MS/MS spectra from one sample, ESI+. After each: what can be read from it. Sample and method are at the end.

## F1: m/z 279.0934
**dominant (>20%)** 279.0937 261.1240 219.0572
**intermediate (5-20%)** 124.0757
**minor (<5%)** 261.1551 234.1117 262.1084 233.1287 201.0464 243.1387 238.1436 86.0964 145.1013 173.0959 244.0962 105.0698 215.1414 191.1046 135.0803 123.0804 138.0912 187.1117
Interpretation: Ion formula probably C18H16OP+. A better scan would help confirm this. tR 4.1 min.

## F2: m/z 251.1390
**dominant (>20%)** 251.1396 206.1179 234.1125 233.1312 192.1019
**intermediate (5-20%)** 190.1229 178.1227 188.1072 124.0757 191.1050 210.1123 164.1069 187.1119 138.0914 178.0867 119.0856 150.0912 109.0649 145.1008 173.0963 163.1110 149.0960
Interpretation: C13H19N2O3+; most likely C13H18N2O3 as [M+H]+. No structure assigned. (p = 0.71). tR 4.0 min.
Peak assignments: 109.0649 = C7H9O+ | 119.0856 = C9H11+ | 124.0757 = C7H10NO+ | 138.0914 = C8H12NO+ | 145.1008 = C11H13+ | 149.0960 = C10H13O+ | 150.0912 = C9H12NO+ | 163.1110 = C11H15O+ loss of C2H4N2O2 | 164.1069 = C10H14NO+ loss of C3H5NO2 | 173.0963 = C12H13O+ loss of CH6N2O2 | 178.0867 = C10H12NO2+ loss of C3H7NO | 178.1227 = C11H16NO+ loss of C2H3NO2 | 188.1072 = C12H14NO+ loss of CH5NO2 | 190.1229 = C12H16NO+ loss of CH3NO2 | 192.1019 = C11H14NO2+ loss of C2H5NO | 206.1179 = C12H16NO2+ loss of CH3NO | 210.1123 = C11H16NO3+ loss of C2H3N | 234.1125 = C13H16NO3+ loss of NH3 | 251.1396 = C13H19N2O3+ (precursor)

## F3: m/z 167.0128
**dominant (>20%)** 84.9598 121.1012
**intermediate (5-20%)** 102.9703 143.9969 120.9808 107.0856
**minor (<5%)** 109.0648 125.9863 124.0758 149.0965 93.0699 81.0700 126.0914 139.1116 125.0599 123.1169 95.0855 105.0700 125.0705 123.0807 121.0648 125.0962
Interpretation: Reads as inorganic or metal-containing ion. A better scan would help confirm this. (p = 0.78). tR 3.9 min.

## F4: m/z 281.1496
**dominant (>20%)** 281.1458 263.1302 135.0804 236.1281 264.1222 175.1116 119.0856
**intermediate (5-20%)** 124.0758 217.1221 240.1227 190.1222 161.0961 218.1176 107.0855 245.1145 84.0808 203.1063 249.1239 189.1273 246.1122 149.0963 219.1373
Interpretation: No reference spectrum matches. No formula scored well. Losses from the precursor: NH3 to 264.1222, CH4O to 249.1239, H2O + NH3 to 246.1122, CH3NO to 236.1281. Low-mass fragments fit 149.0963 C10H13O+, 135.0804 C9H11O+, 124.0758 C7H10NO+, 119.0856 C9H11+, 107.0855 C8H11+, 84.0808 C5H10N+. Often a marker: 84.0808 (lysine or pipecolate immonium); isomers are possible. tR 4.0 min.

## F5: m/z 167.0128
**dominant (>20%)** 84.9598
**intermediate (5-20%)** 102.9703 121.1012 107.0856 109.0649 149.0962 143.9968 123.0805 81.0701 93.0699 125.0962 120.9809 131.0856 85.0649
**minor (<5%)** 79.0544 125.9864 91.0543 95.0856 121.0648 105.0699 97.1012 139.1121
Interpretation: Likely calcium adduct ion: CaC5H7N2O2+. (p = 0.54). tR 4.1 min.

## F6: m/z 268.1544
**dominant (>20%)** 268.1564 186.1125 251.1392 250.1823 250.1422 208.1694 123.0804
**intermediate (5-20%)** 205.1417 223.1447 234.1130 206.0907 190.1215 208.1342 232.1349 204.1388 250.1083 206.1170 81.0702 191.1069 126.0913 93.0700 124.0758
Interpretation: Ion formula probably C14H22NO4+. (p = 0.65). tR 3.8 min.
Peak assignments: 81.0702 = C6H9+ | 93.0700 = C7H9+ | 123.0804 = C8H11O+ | 124.0758 = C7H10NO+ | 126.0913 = C7H12NO+ | 186.1125 = C9H16NO3+ loss of C5H6O | 191.1069 = C12H15O2+ loss of C2H7NO2 | 204.1388 = C13H18NO+ loss of CH2O2 + H2O | 206.1170 = C12H16NO2+ loss of C2H6O2 | 208.1342 = C12H18NO2+ loss of C2H4O2 | 234.1130 = C13H16NO3+ loss of CH6O | 268.1564 = C14H22NO4+ (precursor)

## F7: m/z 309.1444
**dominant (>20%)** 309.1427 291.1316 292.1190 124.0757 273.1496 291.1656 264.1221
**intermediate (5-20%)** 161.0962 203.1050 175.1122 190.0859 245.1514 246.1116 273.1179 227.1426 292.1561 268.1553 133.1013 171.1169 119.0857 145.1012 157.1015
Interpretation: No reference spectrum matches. No formula scored well. Losses from the precursor: NH3 to 292.1190, CH3NO to 264.1221. Low-mass fragments fit 171.1169 C13H15+, 157.1015 C12H13+, 145.1012 C11H13+, 133.1013 C10H13+, 124.0757 C7H10NO+, 119.0857 C9H11+. tR 4.0 min.

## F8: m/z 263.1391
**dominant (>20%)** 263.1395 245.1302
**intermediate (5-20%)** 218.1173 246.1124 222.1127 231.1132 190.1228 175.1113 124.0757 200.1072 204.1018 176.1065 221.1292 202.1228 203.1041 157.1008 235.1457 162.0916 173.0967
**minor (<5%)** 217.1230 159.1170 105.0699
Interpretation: The ion is C14H19N2O3+. (p = 0.99). tR 4.0 min.
Peak assignments: 105.0699 = C8H9+ | 124.0757 = C7H10NO+ | 157.1008 = C12H13+ | 159.1170 = C12H15+ | 162.0916 = C10H12NO+ | 173.0967 = C12H13O+ loss of C2H6N2O2 | 175.1113 = C12H15O+ loss of C2H4N2O2 | 176.1065 = C11H14NO+ loss of C3H5NO2 | 190.1228 = C12H16NO+ loss of C2H3NO2 | 200.1072 = C13H14NO+ loss of CH5NO2 | 202.1228 = C13H16NO+ loss of CH3NO2 | 204.1018 = C12H14NO2+ loss of C2H5NO | 218.1173 = C13H16NO2+ loss of CH3NO | 221.1292 = C12H17N2O2+ loss of C2H2O | 222.1127 = C12H16NO3+ loss of C2H3N | 231.1132 = C13H15N2O2+ loss of CH4O | 246.1124 = C14H16NO3+ loss of NH3 | 263.1395 = C14H19N2O3+ (precursor)

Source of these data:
Source given for the study: environmental samples
Instrument: Q Exactive
Material: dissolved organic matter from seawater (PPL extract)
Extract: solid phase extraction (PPL), methanol
Method: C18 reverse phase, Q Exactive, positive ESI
Setting: oxycline
Data set: Lab ETNP 2017 and 2018
Keywords: DOM, marine metabolomes
Accession: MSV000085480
